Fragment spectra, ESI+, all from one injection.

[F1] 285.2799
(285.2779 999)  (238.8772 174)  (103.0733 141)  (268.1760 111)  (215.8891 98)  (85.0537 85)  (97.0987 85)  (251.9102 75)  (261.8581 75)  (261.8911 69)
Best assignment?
Best ion formula, uncertain: C18H37O2+. This scan alone may not settle the call. Eluted at 11.5 min.

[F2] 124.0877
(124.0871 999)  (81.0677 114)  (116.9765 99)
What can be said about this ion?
Best ion formula, uncertain: C6H10N3+. This scan alone may not settle the call. Eluted at 11.6 min.

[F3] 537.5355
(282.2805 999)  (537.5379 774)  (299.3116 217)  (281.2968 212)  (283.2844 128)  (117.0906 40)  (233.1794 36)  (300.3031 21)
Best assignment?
[M+H]+ of C34H68N2O2; a weak lead is N-[2-(hexadecanoylamino)ethyl]hexadecanamide, CCCCCCCCCCCCCCCC(=O)NCCNC(=O)CCCCCCCCCCCCCCC or something close to it. Likely class: Fatty Acyls. This scan alone may not settle the call. Confidence 0.69. Eluted at 11.6 min.
Ranked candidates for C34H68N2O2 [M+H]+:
  N-[2-(hexadecanoylamino)ethyl]hexadecanamide, CCCCCCCCCCCCCCCC(=O)NCCNC(=O)CCCCCCCCCCCCCCC (69%)
  something else (31%)

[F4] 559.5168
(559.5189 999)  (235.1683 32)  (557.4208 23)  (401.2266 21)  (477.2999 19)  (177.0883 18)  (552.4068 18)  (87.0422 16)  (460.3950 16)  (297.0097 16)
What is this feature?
Ion formula C34H68N2NaO2+; adduct and structure open. Another ion of the same compound would help confirm this. Eluted at 11.6 min.

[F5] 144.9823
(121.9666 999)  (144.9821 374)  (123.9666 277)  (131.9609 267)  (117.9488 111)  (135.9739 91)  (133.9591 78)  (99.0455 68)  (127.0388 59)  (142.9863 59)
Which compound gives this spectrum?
Likely inorganic or metal-containing ion. Confidence 0.80. Eluted at 11.7 min.

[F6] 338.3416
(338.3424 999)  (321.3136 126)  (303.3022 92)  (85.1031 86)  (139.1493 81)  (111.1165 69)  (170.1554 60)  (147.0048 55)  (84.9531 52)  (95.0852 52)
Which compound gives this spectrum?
C22H44NO+; most likely C22H43NO as [M+H]+. No structure assigned. Eluted at 11.7 min.

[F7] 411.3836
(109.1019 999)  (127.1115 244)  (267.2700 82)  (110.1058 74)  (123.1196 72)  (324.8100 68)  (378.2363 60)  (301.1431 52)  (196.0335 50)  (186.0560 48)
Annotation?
Best ion formula, uncertain: C26H51O3+. This scan alone may not settle the call. Confidence 0.89. Eluted at 11.8 min.
Ranked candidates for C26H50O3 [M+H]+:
  4-(oxolan-2-yl)butan-2-yl octadecanoate, CCCCCCCCCCCCCCCCCC(=O)OC(C)CCC1CCCO1 (4%)
  octanoyl octadecanoate, CCCCCCCCCCCCCCCCCC(=O)OC(=O)CCCCCCC (3%)
  6-(oxiran-2-yl)hexyl octadecanoate, CCCCCCCCCCCCCCCCCC(=O)OCCCCCCC1CO1 (3%)
  something else (90%)

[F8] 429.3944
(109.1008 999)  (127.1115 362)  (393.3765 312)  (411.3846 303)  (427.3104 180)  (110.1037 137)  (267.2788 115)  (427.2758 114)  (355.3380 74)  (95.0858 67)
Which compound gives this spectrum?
Best ion formula, uncertain: C26H53O4+. This scan alone may not settle the call. Confidence 0.82. Eluted at 11.8 min.

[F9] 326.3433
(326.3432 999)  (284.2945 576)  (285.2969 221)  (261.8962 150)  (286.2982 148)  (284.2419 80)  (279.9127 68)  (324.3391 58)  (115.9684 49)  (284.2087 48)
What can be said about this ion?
Best ion formula, uncertain: C21H44NO+. This scan alone may not settle the call. Eluted at 11.9 min.

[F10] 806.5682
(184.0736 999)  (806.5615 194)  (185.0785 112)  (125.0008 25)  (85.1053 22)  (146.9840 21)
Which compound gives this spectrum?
C46H81NO8P+; most likely C46H80NO8P as [M+H]+. No structure assigned. Likely class: Glycerophospholipids. This scan alone may not settle the call. Confidence 0.85. Eluted at 11.9 min.

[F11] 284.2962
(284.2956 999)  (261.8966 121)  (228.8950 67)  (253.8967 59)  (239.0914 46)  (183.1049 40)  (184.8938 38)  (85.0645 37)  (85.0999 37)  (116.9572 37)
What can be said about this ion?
Best ion formula, uncertain: C18H38NO+. Eluted at 12.0 min.

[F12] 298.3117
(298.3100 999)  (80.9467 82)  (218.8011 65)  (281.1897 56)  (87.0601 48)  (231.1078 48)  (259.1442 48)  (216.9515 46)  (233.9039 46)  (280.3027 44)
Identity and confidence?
Best ion formula, uncertain: C19H40NO+. This scan alone may not settle the call. Eluted at 12.1 min.

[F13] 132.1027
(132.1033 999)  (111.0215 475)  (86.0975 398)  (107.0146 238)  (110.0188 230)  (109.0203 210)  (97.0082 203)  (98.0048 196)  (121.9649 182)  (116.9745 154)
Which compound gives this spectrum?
Best ion formula, uncertain: C6H14NO2+. This scan alone may not settle the call. Some main peaks are unassigned, so the spectrum may be mixed. Eluted at 12.1 min.

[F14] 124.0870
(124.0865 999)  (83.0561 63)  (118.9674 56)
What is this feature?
Ion formula C6H10N3+; adduct and structure open. This scan alone may not settle the call. Eluted at 12.1 min.

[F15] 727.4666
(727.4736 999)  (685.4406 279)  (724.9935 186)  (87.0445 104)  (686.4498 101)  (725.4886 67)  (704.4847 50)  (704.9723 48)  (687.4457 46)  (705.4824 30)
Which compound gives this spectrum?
Best ion formula, uncertain: C38H73KO8P+. Another ion of the same compound would help confirm this. Eluted at 12.2 min.

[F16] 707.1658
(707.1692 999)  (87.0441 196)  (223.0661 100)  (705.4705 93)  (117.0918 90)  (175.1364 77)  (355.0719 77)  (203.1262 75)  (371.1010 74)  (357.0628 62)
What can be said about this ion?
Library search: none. Formula: undetermined. By mass alone: 87.0441 C4H7O2+. Eluted at 12.2 min.

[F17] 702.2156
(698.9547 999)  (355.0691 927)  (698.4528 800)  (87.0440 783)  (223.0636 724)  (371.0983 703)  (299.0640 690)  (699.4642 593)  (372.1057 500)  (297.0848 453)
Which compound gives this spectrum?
Likely siloxane background ion. This scan alone may not settle the call. Confidence 0.93. Eluted at 12.2 min.

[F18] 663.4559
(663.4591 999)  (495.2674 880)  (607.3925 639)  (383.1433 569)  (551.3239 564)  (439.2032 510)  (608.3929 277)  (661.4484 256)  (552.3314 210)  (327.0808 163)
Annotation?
C42H64O4P+; most likely C42H63O4P as [M+H]+. No structure assigned. Likely class: Organic phosphoric acids and derivatives. Confidence 0.89. Eluted at 12.3 min.
Ranked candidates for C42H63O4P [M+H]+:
  Tris(2,4-di-tert-butylphenyl)phosphate, CC(C)(C)c1ccc(OP(=O)(Oc2ccc(C(C)(C)C)cc2C(C)(C)C)Oc2ccc(C(C)(C)C)cc2C(C)(C)C)c(C(C)(C)C)c1 (43%)
  something else (57%)

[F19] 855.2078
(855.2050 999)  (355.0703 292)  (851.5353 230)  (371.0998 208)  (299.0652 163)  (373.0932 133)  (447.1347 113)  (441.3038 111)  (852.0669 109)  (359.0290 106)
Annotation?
Best ion formula, uncertain: C42H40NaO18+. This scan alone may not settle the call. Eluted at 12.3 min.

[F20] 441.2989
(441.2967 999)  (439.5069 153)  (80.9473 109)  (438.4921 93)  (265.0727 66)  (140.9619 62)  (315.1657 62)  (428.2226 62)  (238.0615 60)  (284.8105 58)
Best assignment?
Ion formula C26H42NaO4+; adduct and structure open. Another ion of the same compound would help confirm this. Eluted at 12.3 min.

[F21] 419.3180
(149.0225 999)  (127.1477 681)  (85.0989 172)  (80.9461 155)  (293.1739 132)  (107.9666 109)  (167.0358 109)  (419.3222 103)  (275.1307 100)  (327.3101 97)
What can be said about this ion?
Ion formula C26H43O4+; adduct and structure open. Likely class: Benzene and substituted derivatives. This scan alone may not settle the call. Confidence 0.97. Eluted at 12.3 min.
Ranked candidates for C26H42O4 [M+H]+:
  Diisononyl phthalate, CC(C)CCCCCCOC(=O)c1ccccc1C(=O)OCCCCCCC(C)C (10%)
  Octyl decyl phthalate, CCCCCCCCCCOC(=O)c1ccccc1C(=O)OCCCCCCCC (4%)
  Bis(3,5,5-trimethylhexyl) phthalate, CC(CCOC(=O)c1ccccc1C(=O)OCCC(C)CC(C)(C)C)CC(C)(C)C (4%)
  Dinonyl phthalate, CCCCCCCCCOC(=O)c1ccccc1C(=O)OCCCCCCCCC (3%)
  bis(4,5,5-trimethylhexyl) benzene-1,2-dicarboxylate, CC(CCCOC(=O)c1ccccc1C(=O)OCCCC(C)C(C)(C)C)C(C)(C)C (3%)
  something else (76%)

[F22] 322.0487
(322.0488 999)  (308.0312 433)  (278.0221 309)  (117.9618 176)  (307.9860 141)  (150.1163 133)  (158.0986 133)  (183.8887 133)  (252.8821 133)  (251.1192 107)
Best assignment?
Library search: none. Formula: undetermined. Eluted at 12.4 min.

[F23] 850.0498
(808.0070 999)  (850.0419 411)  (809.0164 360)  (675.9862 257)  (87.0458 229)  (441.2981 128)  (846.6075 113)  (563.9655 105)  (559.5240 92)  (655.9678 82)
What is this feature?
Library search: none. Formula: undetermined. Precursor loses C3H6 to 808.0070. Eluted at 12.4 min.

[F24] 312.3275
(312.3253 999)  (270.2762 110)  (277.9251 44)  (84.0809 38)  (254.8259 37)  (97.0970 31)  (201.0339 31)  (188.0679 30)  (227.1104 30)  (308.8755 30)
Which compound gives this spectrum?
Best ion formula, uncertain: C20H42NO+. This scan alone may not settle the call. Eluted at 12.7 min.

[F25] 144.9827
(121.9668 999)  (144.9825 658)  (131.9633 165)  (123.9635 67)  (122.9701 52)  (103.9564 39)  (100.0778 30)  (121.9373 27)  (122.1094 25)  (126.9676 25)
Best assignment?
Likely inorganic or metal-containing ion. Confidence 0.80. Eluted at 12.8 min.

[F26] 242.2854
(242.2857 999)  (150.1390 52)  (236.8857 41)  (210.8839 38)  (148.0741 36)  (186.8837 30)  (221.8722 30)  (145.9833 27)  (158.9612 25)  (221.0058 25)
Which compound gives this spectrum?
Best ion formula, uncertain: C16H36N+. Eluted at 12.8 min.

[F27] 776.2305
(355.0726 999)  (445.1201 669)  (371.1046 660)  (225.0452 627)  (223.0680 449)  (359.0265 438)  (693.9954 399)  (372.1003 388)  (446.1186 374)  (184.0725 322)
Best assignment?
Likely siloxane background ion. This scan alone may not settle the call. Confidence 0.93. Eluted at 12.8 min.

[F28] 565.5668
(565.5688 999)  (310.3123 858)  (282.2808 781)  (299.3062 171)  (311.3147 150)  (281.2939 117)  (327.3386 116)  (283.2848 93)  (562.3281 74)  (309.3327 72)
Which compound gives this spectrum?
[M+H]+ of C36H72N2O2; a weak lead is N-[2-(hexadecanoylamino)ethyl]octadecanamide, CCCCCCCCCCCCCCCCCC(=O)NCCNC(=O)CCCCCCCCCCCCCCC or something close to it. This scan alone may not settle the call. Confidence 0.69. Eluted at 12.9 min.
Ranked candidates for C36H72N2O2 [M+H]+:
  N-[2-(hexadecanoylamino)ethyl]octadecanamide, CCCCCCCCCCCCCCCCCC(=O)NCCNC(=O)CCCCCCCCCCCCCCC (69%)
  something else (31%)

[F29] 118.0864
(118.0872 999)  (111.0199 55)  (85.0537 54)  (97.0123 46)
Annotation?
Best ion formula, uncertain: C5H12NO2+. This scan alone may not settle the call. Eluted at 13.1 min.

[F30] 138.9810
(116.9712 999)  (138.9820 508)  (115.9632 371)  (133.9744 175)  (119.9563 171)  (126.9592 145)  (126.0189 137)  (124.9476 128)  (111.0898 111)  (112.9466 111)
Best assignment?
Likely inorganic or metal-containing ion. This scan alone may not settle the call. Confidence 0.70. Eluted at 13.3 min.

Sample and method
Sample origin: Mus musculus
Instrument: maXis
Material: liver
Treatment: saline, no Streptococcus
Dataset: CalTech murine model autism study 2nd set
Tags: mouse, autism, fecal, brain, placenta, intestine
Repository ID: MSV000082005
